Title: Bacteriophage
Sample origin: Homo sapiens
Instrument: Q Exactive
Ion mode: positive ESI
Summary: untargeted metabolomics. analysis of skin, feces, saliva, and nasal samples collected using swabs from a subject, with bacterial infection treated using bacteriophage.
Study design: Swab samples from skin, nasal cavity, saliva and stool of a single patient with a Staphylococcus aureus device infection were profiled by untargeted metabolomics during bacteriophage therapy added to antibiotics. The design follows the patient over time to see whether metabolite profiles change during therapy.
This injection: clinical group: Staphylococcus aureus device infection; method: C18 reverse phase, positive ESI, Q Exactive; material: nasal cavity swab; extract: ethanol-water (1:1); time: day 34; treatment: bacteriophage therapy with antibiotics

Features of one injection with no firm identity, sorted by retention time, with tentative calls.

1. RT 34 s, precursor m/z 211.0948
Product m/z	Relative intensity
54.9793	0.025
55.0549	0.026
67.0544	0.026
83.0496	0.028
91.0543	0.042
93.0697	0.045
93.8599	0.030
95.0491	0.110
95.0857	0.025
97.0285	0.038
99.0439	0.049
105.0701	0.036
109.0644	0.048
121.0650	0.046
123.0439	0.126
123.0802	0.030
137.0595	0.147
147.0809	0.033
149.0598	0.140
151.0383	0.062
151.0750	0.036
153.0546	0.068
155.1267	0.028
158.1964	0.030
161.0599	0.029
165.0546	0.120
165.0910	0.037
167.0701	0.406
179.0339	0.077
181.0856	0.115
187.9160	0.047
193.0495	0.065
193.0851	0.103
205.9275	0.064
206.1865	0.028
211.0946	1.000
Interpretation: Best ion formula, uncertain: C9H16NaO4+.

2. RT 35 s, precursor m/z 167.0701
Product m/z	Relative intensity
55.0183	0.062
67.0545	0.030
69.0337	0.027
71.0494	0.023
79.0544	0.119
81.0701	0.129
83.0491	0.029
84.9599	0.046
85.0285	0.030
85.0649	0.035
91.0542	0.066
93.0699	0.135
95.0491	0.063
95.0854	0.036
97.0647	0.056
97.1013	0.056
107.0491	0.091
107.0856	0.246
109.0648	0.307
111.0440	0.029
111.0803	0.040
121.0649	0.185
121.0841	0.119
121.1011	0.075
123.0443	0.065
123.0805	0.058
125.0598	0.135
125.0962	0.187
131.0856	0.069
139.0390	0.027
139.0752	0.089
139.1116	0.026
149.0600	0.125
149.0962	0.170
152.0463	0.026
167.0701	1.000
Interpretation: Ion C9H11O3+, likely [M+H]+ of C9H10O3; structure open.
Peak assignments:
  55.0183 = C3H3O+
  67.0545 = C5H7+
  69.0337 = C4H5O+ (C5H6O2 lost)
  71.0494 = C4H7O+ (C5H4O2 lost)
  79.0544 = C6H7+ (C3H4O3 lost)
  81.0701 = C6H9+ (C3H2O3 lost)
  83.0491 = C5H7O+ (C4H4O2 lost)
  85.0285 = C4H5O2+ (C5H6O lost)
  85.0649 = C5H9O+ (C4H2O2 lost)
  91.0542 = C7H7+ (C2H4O3 lost)
  93.0699 = C7H9+ (C2H2O3 lost)
  95.0491 = C6H7O+ (C3H4O2 lost)
  95.0854 = C7H11+ (C2O3 lost)
  97.0647 = C6H9O+ (C3H2O2 lost)
  107.0491 = C7H7O+ (C2H4O2 lost)
  109.0648 = C7H9O+ (C2H2O2 lost)
  111.0440 = C6H7O2+ (C3H4O lost)
  111.0803 = C7H11O+ (C2O2 lost)
  121.0649 = C8H9O+ (CH2O2 lost)
  123.0443 = C7H7O2+ (C2H4O lost)
  123.0805 = C8H11O+ (CO2 lost)
  125.0598 = C7H9O2+ (C2H2O lost)
  139.0390 = C7H7O3+ (C2H4 lost)
  139.0752 = C8H11O2+ (CO lost)
  149.0600 = C9H9O2+ (H2O lost)
  167.0701 = C9H11O3+ precursor

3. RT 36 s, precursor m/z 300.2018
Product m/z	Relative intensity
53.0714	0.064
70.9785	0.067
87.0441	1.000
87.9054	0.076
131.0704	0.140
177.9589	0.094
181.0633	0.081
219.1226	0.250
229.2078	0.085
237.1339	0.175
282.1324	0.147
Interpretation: [M+NH4]+ of C12H26O7; best candidate, uncertain: Hexaethylene glycol, OCCOCCOCCOCCOCCOCCO.
Peak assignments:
  87.0441 = C4H7O2+
  131.0704 = C6H11O3+
  219.1226 = C10H19O5+ (C2H11NO2 lost)
  237.1339 = C10H21O6+ (C2H9NO lost)
Chance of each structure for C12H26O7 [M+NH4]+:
  Hexaethylene glycol, OCCOCCOCCOCCOCCOCCO: 0.59
  none of these: 0.41

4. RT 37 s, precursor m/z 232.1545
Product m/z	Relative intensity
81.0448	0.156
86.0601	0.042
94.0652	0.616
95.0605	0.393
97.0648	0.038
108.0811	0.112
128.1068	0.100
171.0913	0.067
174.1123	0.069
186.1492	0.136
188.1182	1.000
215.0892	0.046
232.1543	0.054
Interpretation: Best ion formula, uncertain: C11H22NO4+. Some main peaks are unassigned, so the spectrum may be mixed.

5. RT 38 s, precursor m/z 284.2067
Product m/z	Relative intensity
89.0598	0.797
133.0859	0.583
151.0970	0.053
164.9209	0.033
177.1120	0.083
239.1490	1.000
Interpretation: [M+NH4]+ of C12H26O6; best candidate, uncertain: 3,6,9,12,15-Pentaoxaheptadecan-1-ol, CCOCCOCCOCCOCCOCCO. Class: Organooxygen compounds.
Peak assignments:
  89.0598 = C4H9O2+
  133.0859 = C6H13O3+
  151.0970 = C6H15O4+
  239.1490 = C10H23O6+ (C2H7N lost)
Chance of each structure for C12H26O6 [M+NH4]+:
  3,6,9,12,15-Pentaoxaheptadecan-1-ol, CCOCCOCCOCCOCCOCCO: 0.55
  none of these: 0.45

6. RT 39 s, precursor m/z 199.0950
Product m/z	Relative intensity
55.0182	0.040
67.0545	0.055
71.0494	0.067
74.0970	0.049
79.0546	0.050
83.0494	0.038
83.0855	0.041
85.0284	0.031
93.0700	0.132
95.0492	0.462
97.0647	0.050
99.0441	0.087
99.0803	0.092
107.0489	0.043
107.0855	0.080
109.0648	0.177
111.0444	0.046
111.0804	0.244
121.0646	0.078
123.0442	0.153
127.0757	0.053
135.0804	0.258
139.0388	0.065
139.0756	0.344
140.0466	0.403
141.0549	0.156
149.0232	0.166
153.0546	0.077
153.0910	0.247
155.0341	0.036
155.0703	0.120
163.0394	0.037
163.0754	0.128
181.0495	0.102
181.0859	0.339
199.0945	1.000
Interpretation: Low-mass fragments fit 155.0703 C8H11O3+, 155.0341 C7H7O4+, 153.0546 C8H9O3+, 141.0549 C7H9O3+, 139.0756 C8H11O2+, 139.0388 C7H7O3+, 135.0804 C9H11O+, 127.0757 C7H11O2+, 123.0442 C7H7O2+, 121.0646 C8H9O+, 111.0804 C7H11O+, 111.0444 C6H7O2+, 109.0648 C7H9O+, 107.0855 C8H11+, 107.0489 C7H7O+, 99.0803 C6H11O+, 99.0441 C5H7O2+, 97.0647 C6H9O+, 95.0492 C6H7O+, 93.0700 C7H9+, 85.0284 C4H5O2+, 83.0855 C6H11+, 83.0494 C5H7O+, 79.0546 C6H7+, 71.0494 C4H7O+, 67.0545 C5H7+, 55.0182 C3H3O+. No confident formula. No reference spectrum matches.

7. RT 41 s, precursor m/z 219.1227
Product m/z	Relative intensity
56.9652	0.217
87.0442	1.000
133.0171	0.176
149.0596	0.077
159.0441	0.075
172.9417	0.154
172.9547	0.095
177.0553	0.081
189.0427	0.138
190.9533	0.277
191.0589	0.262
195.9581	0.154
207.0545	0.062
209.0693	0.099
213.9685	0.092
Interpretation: Best ion formula, uncertain: C10H19O5+. Some main peaks are unassigned, so the spectrum may be mixed.

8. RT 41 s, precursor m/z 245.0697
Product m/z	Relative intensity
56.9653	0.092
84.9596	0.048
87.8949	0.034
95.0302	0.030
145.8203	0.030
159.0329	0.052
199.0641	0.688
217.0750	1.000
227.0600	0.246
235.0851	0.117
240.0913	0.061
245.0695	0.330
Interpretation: Reads as metal adduct ion.

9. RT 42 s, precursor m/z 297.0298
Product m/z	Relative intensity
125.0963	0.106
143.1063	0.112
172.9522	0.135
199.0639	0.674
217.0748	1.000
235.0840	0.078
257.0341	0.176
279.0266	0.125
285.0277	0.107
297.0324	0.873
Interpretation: No confident formula. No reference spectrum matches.

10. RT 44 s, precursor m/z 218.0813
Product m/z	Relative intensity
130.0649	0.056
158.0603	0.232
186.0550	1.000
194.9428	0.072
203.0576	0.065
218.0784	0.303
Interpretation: Ion C12H12NO3+, likely [M+H]+ of C12H11NO3; structure open.
Peak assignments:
  130.0649 = C9H8N+ (C3H4O3 lost)
  158.0603 = C10H8NO+ (C2H4O2 lost)
  186.0550 = C11H8NO2+ (CH4O lost)

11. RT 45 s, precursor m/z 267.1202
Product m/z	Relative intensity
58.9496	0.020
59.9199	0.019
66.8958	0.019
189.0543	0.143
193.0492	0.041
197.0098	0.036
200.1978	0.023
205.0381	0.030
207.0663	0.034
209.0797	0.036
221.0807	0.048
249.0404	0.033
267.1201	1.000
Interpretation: Best ion formula, uncertain: C12H20NaO5+. This scan alone may not settle the call.

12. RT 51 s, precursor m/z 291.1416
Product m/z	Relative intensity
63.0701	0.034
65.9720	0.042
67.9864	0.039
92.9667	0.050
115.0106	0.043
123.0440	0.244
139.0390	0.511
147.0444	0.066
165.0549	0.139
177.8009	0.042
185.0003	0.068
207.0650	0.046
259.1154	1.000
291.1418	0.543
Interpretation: Neutral losses: CH4O to 259.1154. Low-mass fragments fit 123.0440 C7H7O2+. Tentative formulas, best first: C11H24NaO7+, score 0.20. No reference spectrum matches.

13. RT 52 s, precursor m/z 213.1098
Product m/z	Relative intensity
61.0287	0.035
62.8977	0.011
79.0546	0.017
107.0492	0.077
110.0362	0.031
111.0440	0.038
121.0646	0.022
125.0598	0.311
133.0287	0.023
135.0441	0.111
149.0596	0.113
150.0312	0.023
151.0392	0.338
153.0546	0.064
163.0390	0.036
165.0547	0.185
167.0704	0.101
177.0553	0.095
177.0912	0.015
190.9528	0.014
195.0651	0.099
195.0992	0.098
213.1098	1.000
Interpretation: Best ion formula, uncertain: C9H18NaO4+. This spectrum alone may not be enough to confirm it.

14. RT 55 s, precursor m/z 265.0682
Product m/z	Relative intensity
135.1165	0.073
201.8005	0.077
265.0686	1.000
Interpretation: Best ion formula, uncertain: C11H14NaO6+. Another ion of the same compound would help confirm this.

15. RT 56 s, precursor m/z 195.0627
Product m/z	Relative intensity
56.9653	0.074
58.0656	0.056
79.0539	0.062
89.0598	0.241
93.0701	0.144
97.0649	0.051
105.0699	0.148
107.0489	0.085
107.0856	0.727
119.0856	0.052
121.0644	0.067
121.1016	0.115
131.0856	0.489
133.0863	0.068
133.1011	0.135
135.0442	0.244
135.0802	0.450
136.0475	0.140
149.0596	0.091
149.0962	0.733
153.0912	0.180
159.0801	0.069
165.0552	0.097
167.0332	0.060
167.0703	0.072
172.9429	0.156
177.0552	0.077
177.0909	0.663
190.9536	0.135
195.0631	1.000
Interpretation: Best ion formula, uncertain: C8H12NaO4+.
